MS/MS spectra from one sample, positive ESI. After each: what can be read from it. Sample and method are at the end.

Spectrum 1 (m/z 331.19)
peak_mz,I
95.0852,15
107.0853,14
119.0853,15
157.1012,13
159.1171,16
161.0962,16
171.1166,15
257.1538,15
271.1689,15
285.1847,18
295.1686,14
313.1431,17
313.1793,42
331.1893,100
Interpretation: Fragments with one fitting formula: 171.1166 C13H15+, 159.1171 C12H15+, 157.1012 C12H13+, 119.0853 C9H11+, 107.0853 C8H11+, 95.0852 C7H11+. No formula scored well. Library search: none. RT 8.2 min.

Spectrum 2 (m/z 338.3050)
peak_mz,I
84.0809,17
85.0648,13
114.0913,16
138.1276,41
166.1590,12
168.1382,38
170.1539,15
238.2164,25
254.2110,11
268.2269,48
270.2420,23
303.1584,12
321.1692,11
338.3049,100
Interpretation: Fragments with one fitting formula: 170.1539 C10H20NO+, 168.1382 C10H18NO+, 166.1590 C11H20N+, 138.1276 C9H16N+, 114.0913 C6H12NO+, 85.0648 C5H9O+, 84.0809 C5H10N+. No formula scored well. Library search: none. RT 8.3 min.

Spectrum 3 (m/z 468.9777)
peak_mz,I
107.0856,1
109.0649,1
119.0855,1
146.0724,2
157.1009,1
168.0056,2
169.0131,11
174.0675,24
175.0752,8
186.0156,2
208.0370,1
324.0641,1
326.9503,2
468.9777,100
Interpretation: Fragments with one fitting formula: 119.0855 C9H11+, 107.0856 C8H11+. No formula scored well. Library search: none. RT 8.3 min.

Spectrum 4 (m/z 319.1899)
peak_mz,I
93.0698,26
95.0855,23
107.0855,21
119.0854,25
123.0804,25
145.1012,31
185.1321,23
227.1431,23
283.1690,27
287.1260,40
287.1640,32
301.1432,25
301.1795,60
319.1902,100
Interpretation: Fragments with one fitting formula: 123.0804 C8H11O+, 119.0854 C9H11+, 107.0855 C8H11+, 95.0855 C7H11+, 93.0698 C7H9+. No formula scored well. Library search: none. RT 8.4 min.

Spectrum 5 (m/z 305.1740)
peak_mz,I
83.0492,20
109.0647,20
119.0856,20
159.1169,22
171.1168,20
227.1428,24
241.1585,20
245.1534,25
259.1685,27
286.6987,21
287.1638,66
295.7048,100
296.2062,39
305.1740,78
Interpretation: Fragments with one fitting formula: 171.1168 C13H15+, 159.1169 C12H15+, 119.0856 C9H11+, 109.0647 C7H9O+, 83.0492 C5H7O+. No formula scored well. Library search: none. RT 8.4 min.

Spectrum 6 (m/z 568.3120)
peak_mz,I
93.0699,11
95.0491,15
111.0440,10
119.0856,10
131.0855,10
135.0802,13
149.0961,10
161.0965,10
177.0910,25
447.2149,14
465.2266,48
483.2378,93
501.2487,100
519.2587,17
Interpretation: Fragments with one fitting formula: 149.0961 C10H13O+, 135.0802 C9H11O+, 131.0855 C10H11+, 119.0856 C9H11+, 111.0440 C6H7O2+, 95.0491 C6H7O+, 93.0699 C7H9+. No formula scored well. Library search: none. RT 8.5 min.

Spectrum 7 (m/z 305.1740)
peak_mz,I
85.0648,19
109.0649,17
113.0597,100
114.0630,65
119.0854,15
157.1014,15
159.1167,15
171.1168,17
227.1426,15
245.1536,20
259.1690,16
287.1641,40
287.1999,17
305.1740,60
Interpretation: Fragments with one fitting formula: 171.1168 C13H15+, 159.1167 C12H15+, 157.1014 C12H13+, 119.0854 C9H11+, 113.0597 C6H9O2+, 109.0649 C7H9O+, 85.0648 C5H9O+. No formula scored well. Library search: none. RT 8.5 min.

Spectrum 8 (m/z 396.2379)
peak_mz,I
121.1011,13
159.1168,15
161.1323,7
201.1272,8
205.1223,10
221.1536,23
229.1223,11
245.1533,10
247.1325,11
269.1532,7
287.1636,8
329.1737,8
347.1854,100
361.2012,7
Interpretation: Fragments with one fitting formula: 161.1323 C12H17+, 159.1168 C12H15+, 121.1011 C9H13+. No formula scored well. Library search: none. RT 8.5 min.

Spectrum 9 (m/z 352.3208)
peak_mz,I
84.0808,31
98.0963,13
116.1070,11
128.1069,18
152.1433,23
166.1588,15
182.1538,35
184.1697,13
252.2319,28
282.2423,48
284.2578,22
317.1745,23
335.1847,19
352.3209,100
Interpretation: Fragments with one fitting formula: 166.1588 C11H20N+, 152.1433 C10H18N+, 128.1069 C7H14NO+, 116.1070 C6H14NO+, 98.0963 C6H12N+, 84.0808 C5H10N+. No formula scored well. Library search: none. RT 8.6 min.

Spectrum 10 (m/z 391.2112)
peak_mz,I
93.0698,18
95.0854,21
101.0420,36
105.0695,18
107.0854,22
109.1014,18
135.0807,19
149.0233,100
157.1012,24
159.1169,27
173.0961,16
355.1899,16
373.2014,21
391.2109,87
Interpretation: Fragments with one fitting formula: 159.1169 C12H15+, 157.1012 C12H13+, 135.0807 C9H11O+, 109.1014 C8H13+, 107.0854 C8H11+, 105.0695 C8H9+, 95.0854 C7H11+, 93.0698 C7H9+. No formula scored well. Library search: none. RT 8.7 min.

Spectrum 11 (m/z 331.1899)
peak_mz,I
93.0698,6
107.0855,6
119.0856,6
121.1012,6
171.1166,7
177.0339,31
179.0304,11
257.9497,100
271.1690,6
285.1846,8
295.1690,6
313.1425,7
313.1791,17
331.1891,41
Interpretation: Fragments with one fitting formula: 171.1166 C13H15+, 121.1012 C9H13+, 119.0856 C9H11+, 107.0855 C8H11+, 93.0698 C7H9+. No formula scored well. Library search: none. RT 8.7 min.

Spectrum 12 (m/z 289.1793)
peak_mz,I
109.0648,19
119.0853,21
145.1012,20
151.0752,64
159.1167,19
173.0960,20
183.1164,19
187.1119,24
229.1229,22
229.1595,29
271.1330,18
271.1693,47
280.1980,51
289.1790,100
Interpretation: Fragments with one fitting formula: 159.1167 C12H15+, 119.0853 C9H11+, 109.0648 C7H9O+. No formula scored well. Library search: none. RT 8.7 min.

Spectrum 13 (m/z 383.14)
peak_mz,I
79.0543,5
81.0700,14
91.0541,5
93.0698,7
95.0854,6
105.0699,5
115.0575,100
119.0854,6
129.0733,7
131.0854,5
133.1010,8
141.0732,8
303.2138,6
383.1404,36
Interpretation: Fragments with one fitting formula: 131.0854 C10H11+, 119.0854 C9H11+, 105.0699 C8H9+, 95.0854 C7H11+, 93.0698 C7H9+, 91.0541 C7H7+, 81.0700 C6H9+, 79.0543 C6H7+. No formula scored well. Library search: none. RT 8.9 min.

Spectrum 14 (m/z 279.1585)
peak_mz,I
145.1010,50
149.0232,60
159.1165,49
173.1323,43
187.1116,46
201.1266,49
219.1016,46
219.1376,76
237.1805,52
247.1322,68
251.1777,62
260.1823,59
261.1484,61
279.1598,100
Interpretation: Fragments with one fitting formula: 173.1323 C13H17+, 159.1165 C12H15+. No formula scored well. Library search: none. RT 9.0 min.

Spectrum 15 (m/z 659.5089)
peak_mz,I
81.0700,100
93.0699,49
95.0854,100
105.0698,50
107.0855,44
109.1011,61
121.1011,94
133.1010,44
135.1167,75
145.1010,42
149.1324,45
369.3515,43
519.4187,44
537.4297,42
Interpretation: Fragments with one fitting formula: 149.1324 C11H17+, 135.1167 C10H15+, 121.1011 C9H13+, 109.1011 C8H13+, 107.0855 C8H11+, 105.0698 C8H9+, 95.0854 C7H11+, 93.0699 C7H9+, 81.0700 C6H9+. No formula scored well. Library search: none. RT 9.1 min.

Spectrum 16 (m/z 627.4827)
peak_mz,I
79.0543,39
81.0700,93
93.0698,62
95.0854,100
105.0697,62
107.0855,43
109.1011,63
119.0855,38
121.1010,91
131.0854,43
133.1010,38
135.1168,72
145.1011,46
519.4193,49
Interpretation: Fragments with one fitting formula: 135.1168 C10H15+, 131.0854 C10H11+, 121.1010 C9H13+, 119.0855 C9H11+, 109.1011 C8H13+, 107.0855 C8H11+, 105.0697 C8H9+, 95.0854 C7H11+, 93.0698 C7H9+, 81.0700 C6H9+, 79.0543 C6H7+. No formula scored well. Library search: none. RT 9.1 min.

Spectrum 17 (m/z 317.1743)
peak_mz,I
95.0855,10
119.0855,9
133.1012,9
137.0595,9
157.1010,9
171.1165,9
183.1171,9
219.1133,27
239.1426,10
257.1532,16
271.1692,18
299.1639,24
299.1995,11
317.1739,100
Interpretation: Fragments with one fitting formula: 171.1165 C13H15+, 157.1010 C12H13+, 119.0855 C9H11+, 95.0855 C7H11+. No formula scored well. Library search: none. RT 9.1 min.

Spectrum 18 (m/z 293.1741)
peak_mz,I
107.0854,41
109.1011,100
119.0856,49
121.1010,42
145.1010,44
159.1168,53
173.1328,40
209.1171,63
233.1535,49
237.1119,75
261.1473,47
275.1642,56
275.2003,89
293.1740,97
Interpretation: Fragments with one fitting formula: 173.1328 C13H17+, 159.1168 C12H15+, 121.1010 C9H13+, 119.0856 C9H11+, 109.1011 C8H13+, 107.0854 C8H11+. No formula scored well. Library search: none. RT 9.2 min.

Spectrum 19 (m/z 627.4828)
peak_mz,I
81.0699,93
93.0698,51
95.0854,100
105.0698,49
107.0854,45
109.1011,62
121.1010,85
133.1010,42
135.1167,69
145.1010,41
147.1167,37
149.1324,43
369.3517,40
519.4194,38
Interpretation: Fragments with one fitting formula: 149.1324 C11H17+, 147.1167 C11H15+, 135.1167 C10H15+, 121.1010 C9H13+, 109.1011 C8H13+, 107.0854 C8H11+, 105.0698 C8H9+, 95.0854 C7H11+, 93.0698 C7H9+, 81.0699 C6H9+. No formula scored well. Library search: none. RT 9.2 min.

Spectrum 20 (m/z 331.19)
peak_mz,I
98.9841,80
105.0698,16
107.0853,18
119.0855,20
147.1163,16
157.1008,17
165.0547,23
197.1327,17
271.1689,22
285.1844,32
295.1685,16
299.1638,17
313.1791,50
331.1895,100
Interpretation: Fragments with one fitting formula: 157.1008 C12H13+, 147.1163 C11H15+, 119.0855 C9H11+, 107.0853 C8H11+, 105.0698 C8H9+. No formula scored well. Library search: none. RT 9.3 min.

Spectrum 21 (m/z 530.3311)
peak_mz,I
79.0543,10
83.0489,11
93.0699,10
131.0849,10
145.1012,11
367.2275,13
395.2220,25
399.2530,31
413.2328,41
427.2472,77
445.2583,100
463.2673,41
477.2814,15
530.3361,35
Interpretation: Fragments with one fitting formula: 93.0699 C7H9+, 83.0489 C5H7O+, 79.0543 C6H7+. No formula scored well. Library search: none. RT 9.5 min.

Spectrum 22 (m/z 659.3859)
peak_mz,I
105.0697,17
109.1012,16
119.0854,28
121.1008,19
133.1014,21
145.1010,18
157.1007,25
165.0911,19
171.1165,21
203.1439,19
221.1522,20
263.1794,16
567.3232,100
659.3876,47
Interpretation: Fragments with one fitting formula: 171.1165 C13H15+, 165.0911 C10H13O2+, 157.1007 C12H13+, 121.1008 C9H13+, 119.0854 C9H11+, 109.1012 C8H13+, 105.0697 C8H9+. No formula scored well. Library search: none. RT 9.7 min.

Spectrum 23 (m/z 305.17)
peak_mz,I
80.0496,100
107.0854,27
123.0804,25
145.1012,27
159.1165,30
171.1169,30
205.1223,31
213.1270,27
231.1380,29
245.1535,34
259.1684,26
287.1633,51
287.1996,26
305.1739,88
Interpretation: Fragments with one fitting formula: 171.1169 C13H15+, 123.0804 C8H11O+, 107.0854 C8H11+, 80.0496 C5H6N+. No formula scored well. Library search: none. RT 9.8 min.

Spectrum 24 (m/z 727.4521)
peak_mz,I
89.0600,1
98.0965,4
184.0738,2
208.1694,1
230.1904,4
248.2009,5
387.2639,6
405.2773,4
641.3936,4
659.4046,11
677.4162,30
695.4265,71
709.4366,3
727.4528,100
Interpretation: Fragments with one fitting formula: 98.0965 C6H12N+. No formula scored well. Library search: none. RT 9.8 min.

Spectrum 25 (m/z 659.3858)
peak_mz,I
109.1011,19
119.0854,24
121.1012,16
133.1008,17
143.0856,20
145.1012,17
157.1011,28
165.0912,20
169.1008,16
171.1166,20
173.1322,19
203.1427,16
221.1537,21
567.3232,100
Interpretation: Fragments with one fitting formula: 173.1322 C13H17+, 171.1166 C13H15+, 169.1008 C13H13+, 165.0912 C10H13O2+, 157.1011 C12H13+, 143.0856 C11H11+, 121.1012 C9H13+, 119.0854 C9H11+, 109.1011 C8H13+. No formula scored well. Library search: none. RT 9.9 min.

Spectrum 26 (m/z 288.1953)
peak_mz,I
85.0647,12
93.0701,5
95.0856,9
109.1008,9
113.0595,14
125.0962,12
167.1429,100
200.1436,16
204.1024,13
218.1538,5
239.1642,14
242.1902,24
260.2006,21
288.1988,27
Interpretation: Fragments with one fitting formula: 167.1429 C11H19O+, 125.0962 C8H13O+, 113.0595 C6H9O2+, 109.1008 C8H13+, 95.0856 C7H11+, 85.0647 C5H9O+. No formula scored well. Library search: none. RT 9.9 min.

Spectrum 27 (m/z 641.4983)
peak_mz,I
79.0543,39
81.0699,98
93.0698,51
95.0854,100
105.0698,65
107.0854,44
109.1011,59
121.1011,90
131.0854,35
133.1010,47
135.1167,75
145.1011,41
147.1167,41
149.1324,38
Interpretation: Fragments with one fitting formula: 149.1324 C11H17+, 147.1167 C11H15+, 135.1167 C10H15+, 131.0854 C10H11+, 121.1011 C9H13+, 109.1011 C8H13+, 107.0854 C8H11+, 105.0698 C8H9+, 95.0854 C7H11+, 93.0698 C7H9+, 81.0699 C6H9+, 79.0543 C6H7+. No formula scored well. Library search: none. RT 9.9 min.

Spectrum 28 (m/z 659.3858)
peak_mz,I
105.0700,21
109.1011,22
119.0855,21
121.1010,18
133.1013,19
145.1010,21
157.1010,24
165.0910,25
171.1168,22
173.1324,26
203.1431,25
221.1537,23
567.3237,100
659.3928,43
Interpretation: Fragments with one fitting formula: 173.1324 C13H17+, 171.1168 C13H15+, 165.0910 C10H13O2+, 157.1010 C12H13+, 121.1010 C9H13+, 119.0855 C9H11+, 109.1011 C8H13+, 105.0700 C8H9+. No formula scored well. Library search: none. RT 10.0 min.

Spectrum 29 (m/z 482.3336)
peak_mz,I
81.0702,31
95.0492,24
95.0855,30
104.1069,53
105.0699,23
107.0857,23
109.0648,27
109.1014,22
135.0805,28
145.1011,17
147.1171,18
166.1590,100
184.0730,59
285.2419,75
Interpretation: Fragments with one fitting formula: 166.1590 C11H20N+, 147.1171 C11H15+, 135.0805 C9H11O+, 109.1014 C8H13+, 109.0648 C7H9O+, 107.0857 C8H11+, 105.0699 C8H9+, 104.1069 C5H14NO+, 95.0855 C7H11+, 95.0492 C6H7O+, 81.0702 C6H9+. No formula scored well. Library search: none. RT 10.0 min.
